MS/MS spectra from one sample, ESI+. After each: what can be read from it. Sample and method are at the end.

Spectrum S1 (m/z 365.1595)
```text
365.1585/100% C19H25O7+ (precursor)
347.1874/27%
347.1489/56% C19H23O6+
329.1759/21%
329.1388/30% C19H21O5+
319.1543/40% C18H23O5+
305.1390/17% C17H21O5+
301.1802/26%
301.1437/52% C18H21O4+
287.1280/28% C17H19O4+
283.1333/28% C18H19O3+
273.1490/30% C17H21O3+
259.1331/29% C16H19O3+
255.1386/32% C17H19O2+
241.1225/23% C16H17O2+
227.1424/17% C16H19O+
227.1069/16% C15H15O2+
217.1232/20% C14H17O2+
215.1272/62% C11H19O4+
213.1280/25% C15H17O+
199.1115/20% C14H15O+
189.0908/16% C12H13O2+
185.1328/20% C14H17+
173.0962/20% C12H13O+
171.1169/26% C13H15+
159.1169/22% C12H15+
157.1015/19% C12H13+
135.0806/16% C9H11O+
```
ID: Ion C19H25O7+, likely [M+H]+ of C19H24O7; structure open. Estimated probability 0.88. tR 6.7 min.

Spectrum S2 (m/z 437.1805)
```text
437.1803/100% C22H29O9+ (precursor)
419.1651/31%
401.1549/23%
391.1761/16% C21H27O7+
373.1631/27%
359.1480/15%
355.1544/24% C21H23O5+
341.1387/17% C20H21O5+
331.1534/13% C19H23O5+
327.1599/18% C20H23O4+
313.1428/17% C19H21O4+
309.1480/15% C20H21O3+
285.1485/15% C18H21O3+
281.1532/17% C19H21O2+
267.1389/14% C18H19O2+
255.1380/15% C17H19O2+
241.1226/14% C16H17O2+
239.1430/13% C17H19O+
187.1121/14% C13H15O+
177.0905/14% C11H13O2+
173.0964/17% C12H13O+
163.0755/14% C10H11O2+
157.1015/16% C12H13+
145.1015/17% C11H13+
123.0807/15% C8H11O+
119.0858/15% C9H11+
109.0649/17% C7H9O+
107.0856/19% C8H11+
```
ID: Ion C22H29O9+, likely [M+H]+ of C22H28O9; structure open. Estimated probability 0.86. tR 6.7 min.

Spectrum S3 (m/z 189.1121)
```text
189.1128/27% C9H17O4+ (precursor)
175.0966/3%
171.1019/1%
161.0963/1%
157.0861/25% C8H13O3+
143.1068/10% C8H15O2+
143.0861/2%
139.0754/23% C8H11O2+
129.0911/6% C7H13O2+
125.0962/3%
121.0649/4% C8H9O+
111.0805/62% C7H11O+
101.0962/1%
97.0649/3%
95.0856/3%
93.0700/5% C7H9+
83.0857/100% C6H11+
79.0545/2%
```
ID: [M+H]+ of C9H16O4; a weak lead is Suberic acid monomethyl ester, COC(=O)CCCCCCC(=O)O or something close to it. Estimated probability 0.51. tR 6.7 min.
Possible structures for C9H16O4 [M+H]+ (probability): Suberic acid monomethyl ester, COC(=O)CCCCCCC(=O)O 0.35; Azelaic acid, O=C(O)CCCCCCCC(=O)O 0.10; something else 0.55

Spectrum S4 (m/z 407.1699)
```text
407.1687/100% C21H27O8+ (precursor)
389.1581/40%
371.1865/11%
371.1455/19%
361.1643/18% C20H25O6+
343.1904/13%
343.1543/29% C20H23O5+
329.1382/14% C19H21O5+
325.1804/14%
325.1439/18% C20H21O4+
315.1592/13% C19H23O4+
311.1284/12% C19H19O4+
301.1436/14% C18H21O4+
297.1489/15% C19H21O3+
283.1337/17% C18H19O3+
269.1522/12%
269.1191/13%
255.1387/17% C17H19O2+
241.1234/12% C16H17O2+
215.1064/12% C14H15O2+
185.0962/11% C13H13O+
173.0963/11% C12H13O+
159.1172/14% C12H15+
157.1014/15% C12H13+
133.1012/12% C10H13+
119.0853/14% C9H11+
107.0856/11% C8H11+
105.0702/11% C8H9+
```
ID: Ion C21H27O8+, likely [M+H]+ of C21H26O8; structure open. Estimated probability 0.83. tR 6.8 min.

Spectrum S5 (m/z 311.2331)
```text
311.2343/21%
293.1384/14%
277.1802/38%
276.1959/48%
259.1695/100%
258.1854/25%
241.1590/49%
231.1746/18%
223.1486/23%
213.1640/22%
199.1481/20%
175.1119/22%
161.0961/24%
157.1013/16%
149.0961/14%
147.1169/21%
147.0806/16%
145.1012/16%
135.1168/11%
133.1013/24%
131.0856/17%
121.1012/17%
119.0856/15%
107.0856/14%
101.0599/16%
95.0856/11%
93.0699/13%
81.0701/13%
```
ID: Precursor loses H2O + NH3 to 276.1959. Formula candidates: C17H31N2O3+ 0.54. Assuming C17H31N2O3+: main product ions: 276.1959 C17H26NO2+, 258.1854 C17H24NO+, 231.1746 C16H23O+, 213.1640 C16H21+, 199.1481 C15H19+, 161.0961 C11H13O+, 157.1013 C12H13+, 149.0961 C10H13O+, 147.1169 C11H15+, 147.0806 C10H11O+, 145.1012 C11H13+, 135.1168 C10H15+, 133.1013 C10H13+, 131.0856 C10H11+, 121.1012 C9H13+, 119.0856 C9H11+, 107.0856 C8H11+, 101.0599 C5H9O2+, 95.0856 C7H11+, 93.0699 C7H9+, 81.0701 C6H9+. tR 6.8 min.

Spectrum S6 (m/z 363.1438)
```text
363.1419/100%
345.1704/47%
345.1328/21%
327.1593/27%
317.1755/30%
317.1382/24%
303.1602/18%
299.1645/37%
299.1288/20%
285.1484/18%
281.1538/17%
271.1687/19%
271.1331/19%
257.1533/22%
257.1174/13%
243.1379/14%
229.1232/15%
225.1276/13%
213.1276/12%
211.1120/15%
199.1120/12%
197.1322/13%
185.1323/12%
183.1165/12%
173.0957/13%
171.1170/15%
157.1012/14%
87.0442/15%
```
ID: Precursor loses H2O to 345.1328, CH2O2 to 317.1382, CH2O2 + H2O to 299.1288. Fragments with one fitting formula: 171.1170 C13H15+, 157.1012 C12H13+, 87.0442 C4H7O2+. tR 6.8 min.

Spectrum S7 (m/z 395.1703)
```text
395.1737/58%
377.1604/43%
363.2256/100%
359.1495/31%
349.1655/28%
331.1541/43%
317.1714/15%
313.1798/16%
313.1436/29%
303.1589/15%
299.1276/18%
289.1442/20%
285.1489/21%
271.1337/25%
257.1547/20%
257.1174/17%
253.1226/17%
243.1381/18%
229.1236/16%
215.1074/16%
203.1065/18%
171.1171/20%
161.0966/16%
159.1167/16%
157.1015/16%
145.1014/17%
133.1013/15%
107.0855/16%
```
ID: Precursor loses H2O to 377.1604, 2 H2O to 359.1495, CH2O2 to 349.1655, CH2O2 + H2O to 331.1541. Fragments with one fitting formula: 171.1171 C13H15+, 159.1167 C12H15+, 157.1015 C12H13+, 145.1014 C11H13+, 133.1013 C10H13+, 107.0855 C8H11+. tR 6.8 min.

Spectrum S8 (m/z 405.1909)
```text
405.1910/100% C22H29O7+ (precursor)
387.1826/35%
387.1424/12%
369.1707/20% C22H25O5+
364.2205/12%
359.1881/15%
359.1455/14%
341.1752/30% C21H25O4+
341.1383/15% C20H21O5+
323.1643/15% C21H23O3+
313.1809/15% C20H25O3+
313.1439/18% C19H21O4+
299.1654/11% C19H23O3+
295.1700/11% C20H23O2+
281.1541/20% C19H21O2+
281.1180/11%
255.1384/11% C17H19O2+
211.1122/11% C15H15O+
197.1328/11% C15H17+
171.1167/14% C13H15+
157.1013/13% C12H13+
133.1015/13% C10H13+
123.0805/11% C8H11O+
121.0651/12% C8H9O+
119.0858/13% C9H11+
109.0647/15% C7H9O+
107.0857/19% C8H11+
105.0700/13% C8H9+
```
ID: Ion C22H29O7+, likely [M+H]+ of C22H28O7; structure open. Estimated probability 0.83. tR 7.1 min.

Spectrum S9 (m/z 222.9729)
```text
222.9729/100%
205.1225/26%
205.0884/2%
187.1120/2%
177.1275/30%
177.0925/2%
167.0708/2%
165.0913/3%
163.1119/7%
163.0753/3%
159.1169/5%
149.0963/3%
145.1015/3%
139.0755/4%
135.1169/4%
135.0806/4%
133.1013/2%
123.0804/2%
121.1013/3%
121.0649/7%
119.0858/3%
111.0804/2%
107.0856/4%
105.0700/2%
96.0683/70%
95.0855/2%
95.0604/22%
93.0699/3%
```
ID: Not annotated. tR 7.1 min.

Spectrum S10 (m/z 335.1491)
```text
335.1478/100% C18H23O6+ (precursor)
317.1751/53%
317.1385/40% C18H21O5+
299.1642/25%
299.1286/16% C18H19O4+
289.1795/19%
289.1439/35% C17H21O4+
275.1283/15% C16H19O4+
271.1693/29%
271.1332/39% C17H19O3+
261.1485/16% C16H21O3+
257.1172/17% C16H17O3+
243.1385/33% C16H19O2+
229.1231/23% C15H17O2+
225.1278/19% C16H17O+
215.1070/17% C14H15O2+
211.1124/15% C15H15O+
201.1274/17% C14H17O+
197.1326/16% C15H17+
187.1120/16% C13H15O+
185.1329/15% C14H17+
173.0960/17% C12H13O+
171.1171/20% C13H15+
159.1169/17% C12H15+
157.1015/17% C12H13+
145.1012/20% C11H13+
133.1009/15% C10H13+
123.0806/15% C8H11O+
```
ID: Ion C18H23O6+, likely [M+H]+ of C18H22O6; structure open. Estimated probability 0.74. tR 7.1 min.

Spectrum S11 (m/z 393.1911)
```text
393.1921/100% C21H29O7+ (precursor)
375.1825/54%
375.1375/35%
357.1708/45% C21H25O5+
347.1871/24%
347.1492/27% C19H23O6+
329.1750/53% C20H25O4+
329.1385/24% C19H21O5+
315.1602/25% C19H23O4+
311.1640/23% C20H23O3+
301.1440/28% C18H21O4+
283.1701/33% C19H23O2+
269.1527/28%
269.1205/23%
245.1176/22% C15H17O3+
241.1236/22%
229.1228/22% C15H17O2+
201.0909/23% C13H13O2+
187.1121/22% C13H15O+
185.1325/22% C14H17+
183.1172/22% C14H15+
173.0959/32% C12H13O+
161.0964/23% C11H13O+
157.1015/22% C12H13+
133.1018/23% C10H13+
119.0857/26% C9H11+
109.0648/24% C7H9O+
107.0855/30% C8H11+
```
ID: Ion C21H29O7+, likely [M+H]+ of C21H28O7; structure open. Estimated probability 0.86. tR 7.2 min.

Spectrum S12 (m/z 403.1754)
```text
403.1745/100% C22H27O7+ (precursor)
385.2029/7%
385.1624/15%
367.1957/6%
367.1535/9% C22H23O5+
357.1707/13% C21H25O5+
339.1971/6%
339.1592/9% C21H23O4+
331.2093/9%
325.1463/6%
321.1500/6%
311.1653/6% C20H23O3+
297.1491/6% C19H21O3+
293.1541/6% C20H21O2+
225.1280/6% C16H17O+
215.1067/6% C14H15O2+
199.1118/7% C14H15O+
197.0967/6% C14H13O+
183.1172/6% C14H15+
173.0970/6% C12H13O+
171.1168/6% C13H15+
159.1171/6% C12H15+
157.1018/6% C12H13+
131.0856/6% C10H11+
109.0651/8% C7H9O+
107.0857/8% C8H11+
93.0701/6% C7H9+
83.0494/6% C5H7O+
```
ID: Ion C22H27O7+, likely [M+H]+ of C22H26O7; structure open. Estimated probability 0.72. tR 7.2 min.
Possible structures for C22H26O7 [M+H]+ (probability): C=CCOC(=O)C1C2C3(C)C(=O)OC2(C(O)C2OC23)C2CCC3(O)CC12CC3=C 0.06; CC(C)C12OC1C1OC13C1(C)CCC4=C(COC4=O)C1CC(C)C31OC(=O)OC21 0.04; CC(=O)c1oc(O)c2c1C1CC3OC34C(O)C3(C(C)C)OC3C3OC34C1(C)CC2 0.03; CC12C(=CC(=O)C(=O)C1C=O)CCC1C2C(=O)CC2(C)C1CCC2(O)C(=O)CO 0.03; something else 0.84

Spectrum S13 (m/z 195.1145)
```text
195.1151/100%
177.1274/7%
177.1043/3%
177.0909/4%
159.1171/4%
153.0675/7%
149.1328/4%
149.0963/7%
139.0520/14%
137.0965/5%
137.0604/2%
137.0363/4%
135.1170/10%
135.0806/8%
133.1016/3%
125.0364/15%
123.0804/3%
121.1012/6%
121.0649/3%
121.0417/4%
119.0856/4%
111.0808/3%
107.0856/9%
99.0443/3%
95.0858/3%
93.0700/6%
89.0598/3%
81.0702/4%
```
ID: [M+H]+ of C8H19O3P; a weak lead is Octylphosphonic acid, CCCCCCCCP(=O)(O)O or something close to it. tR 7.4 min.

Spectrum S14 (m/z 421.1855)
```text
421.1862/100% C22H29O8+ (precursor)
403.2157/17%
403.1724/43%
385.2027/18%
385.1598/25%
375.1806/19% C21H27O6+
357.1694/30% C21H25O5+
343.1548/16% C20H23O5+
339.1602/16% C21H23O4+
329.1747/21% C20H25O4+
311.1636/14% C20H23O3+
297.1492/22% C19H21O3+
269.1547/16% C18H21O2+
213.1272/14% C15H17O+
187.1121/15% C13H15O+
183.1176/18% C14H15+
159.1174/18% C12H15+
157.1016/21% C12H13+
149.0964/14% C10H13O+
145.1016/16% C11H13+
135.0806/19% C9H11O+
133.1015/15% C10H13+
123.0806/21% C8H11O+
119.0857/20% C9H11+
109.0650/16% C7H9O+
107.0857/23% C8H11+
95.0858/16% C7H11+
89.0599/18% C4H9O2+
```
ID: Ion C22H29O8+, likely [M+H]+ of C22H28O8; structure open. Estimated probability 0.87. tR 7.5 min.

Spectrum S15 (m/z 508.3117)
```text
508.3174/5% C24H46NO10+ (precursor)
491.2864/5% C24H43O10+
473.1777/5%
427.2164/3%
359.1692/9%
209.1172/10% C12H17O3+ (*CCOCCOCCOc1ccccc1)
191.1077/3%
185.1327/3%
177.1124/10% C8H17O4+ (*CCOCCOCCOCCO)
175.1122/3%
175.0976/4%
165.0912/46% C10H13O2+ (*CCOCCOc1ccccc1)
149.0967/3%
147.0805/9% C10H11O+
139.0758/4% C8H11O2+ (*OCCOc1ccccc1)
133.0862/44% C6H13O3+ (*CCOCCOCCO)
123.0806/3%
121.0650/100% C8H9O+ (*CCOc1ccccc1)
119.0859/4%
119.0488/4% C8H7O+
107.0857/4%
97.0649/4% C6H9O+
95.0858/4%
95.0494/8% C6H7O+ (*Oc1ccccc1)
93.0700/16% C7H9+
91.0544/10% C7H7+
89.0599/63% C4H9O2+ (*CCOCCO)
87.0444/8% C4H7O2+
```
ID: [M+NH4]+ of C24H42O10, probably OCCOCCOCCOCCOCCOCCOCCOCCOCCOc1ccccc1. Likely class: Phenol ethers. Estimated probability 0.75. tR 7.5 min.
Possible structures for C24H42O10 [M+NH4]+ (probability): OCCOCCOCCOCCOCCOCCOCCOCCOCCOc1ccccc1 0.75; something else 0.25

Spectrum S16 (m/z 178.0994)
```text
178.0995/100% C8H17ClNO+ (precursor)
160.0845/1%
143.1070/1%
142.1228/10% C8H16NO+
133.1015/1%
132.0891/2%
125.0963/33%
124.1122/3%
119.0855/1%
119.0494/2%
107.0857/10%
105.0336/45%
100.1122/10% C6H14N+
100.0758/9% C5H10NO+
99.0443/1%
98.0965/1%
97.1013/70% C7H13+
95.0495/2%
91.0543/4%
88.0757/2%
86.0602/10% C4H8NO+
84.0810/2%
83.0858/50% C6H11+
83.0494/2%
81.0702/6% C6H9+
79.0546/4% C6H7+
```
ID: Tentatively 8-chlorooctanamide, NC(=O)CCCCCCCCl (C8H16ClNO, [M+H]+). Estimated probability 0.63. tR 7.5 min.
Possible structures for C8H16ClNO [M+H]+ (probability): 8-chlorooctanamide, NC(=O)CCCCCCCCl 0.63; something else 0.37

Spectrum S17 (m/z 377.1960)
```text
377.1965/100% C21H29O6+ (precursor)
359.1868/49% C21H27O5+
359.1493/99%
341.1758/44% C21H25O4+
331.1920/34%
331.1544/52% C19H23O5+
317.1391/33% C18H21O5+
315.1567/34%
313.1804/50% C20H25O3+
313.1441/56% C19H21O4+
285.1492/32% C18H21O3+
271.1352/28%
267.1385/38% C18H19O2+
257.1542/31% C17H21O2+
257.1169/31% C16H17O3+
253.1225/28%
243.1386/27% C16H19O2+
227.1441/27% C16H19O+
225.1277/31% C16H17O+
215.1072/25% C14H15O2+
213.1281/26% C15H17O+
211.1126/26% C15H15O+
197.1325/27% C15H17+
183.1174/26% C14H15+
173.0965/27% C12H13O+
171.1165/33% C13H15+
159.1166/28% C12H15+
157.1017/34% C12H13+
```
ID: Ion C21H29O6+, likely [M+H]+ of C21H28O6; structure open. Estimated probability 0.87. tR 7.5 min.

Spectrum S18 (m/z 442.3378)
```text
425.3109/9% C21H45O8+
425.1796/1%
407.2083/2%
407.1693/2%
389.1951/2%
379.1757/2%
361.2025/1%
361.1640/1%
309.2283/1%
296.1872/3%
291.2173/2%
251.1855/4% C12H27O5+
233.1750/12% C12H25O4+
203.1436/1%
193.1438/1%
185.1329/1%
175.1332/39% C9H19O3+
157.1225/1%
135.1017/1%
133.1017/1%
119.0857/1%
117.0911/100% C6H13O2+
115.0756/8% C6H11O2+
101.0959/3%
99.0804/5% C6H11O+
97.0650/1%
89.0599/1%
81.0701/1%
```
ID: [M+NH4]+ of C21H44O8, probably PPG (7), CC(O)COC(C)COC(C)COC(C)COC(C)COC(C)COC(C)CO. Estimated probability 0.75. tR 7.6 min.
Possible structures for C21H44O8 [M+NH4]+ (probability): PPG (7), CC(O)COC(C)COC(C)COC(C)COC(C)COC(C)COC(C)CO 0.75; CC(O)COCC(C)OCC(C)OCC(C)OCC(C)OCC(C)OCC(C)O 0.04; something else 0.21

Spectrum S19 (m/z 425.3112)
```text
407.1653/5%
301.1801/5%
241.1226/5%
217.1232/5% C14H17O2+
213.1276/5% C15H17O+
189.0916/5% C12H13O2+
177.0915/6% C11H13O2+
175.1329/23% C9H19O3+
173.0966/7% C12H13O+
171.1167/5% C13H15+
159.0807/6% C11H11O+
151.0755/5% C9H11O2+
147.0805/5% C10H11O+
137.0962/5% C9H13O+
135.0809/5% C9H11O+
133.1011/5% C10H13+
123.0805/7% C8H11O+
121.1014/6% C9H13+
119.0858/5% C9H11+
117.0911/100% C6H13O2+
115.0755/9% C6H11O2+
109.1013/5% C8H13+
109.0649/8% C7H9O+
107.0857/7% C8H11+
105.0702/5% C8H9+
95.0858/6% C7H11+
93.0700/7% C7H9+
81.0701/5% C6H9+
```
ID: [M+H]+ of C21H44O8; probably PPG (7), CC(O)COC(C)COC(C)COC(C)COC(C)COC(C)COC(C)CO or a near isomer. Likely class: Organooxygen compounds. Estimated probability 0.76. tR 7.6 min.
Possible structures for C21H44O8 [M+H]+ (probability): PPG (7), CC(O)COC(C)COC(C)COC(C)COC(C)COC(C)COC(C)CO 0.28; CC(O)COCC(C)OCC(C)OCC(C)OCC(C)OCC(C)OCC(C)O 0.05; OCCCOCCCOCCCOCCCOCCCOCCCOCCCO 0.04; something else 0.63

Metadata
Source given for the study: environmental samples
Instrument: Q Exactive
Extract: solid phase extraction (PPL), methanol
Method: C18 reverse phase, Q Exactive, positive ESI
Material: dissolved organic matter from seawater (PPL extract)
Data set: Lab ETNP 2017 and 2018
MassIVE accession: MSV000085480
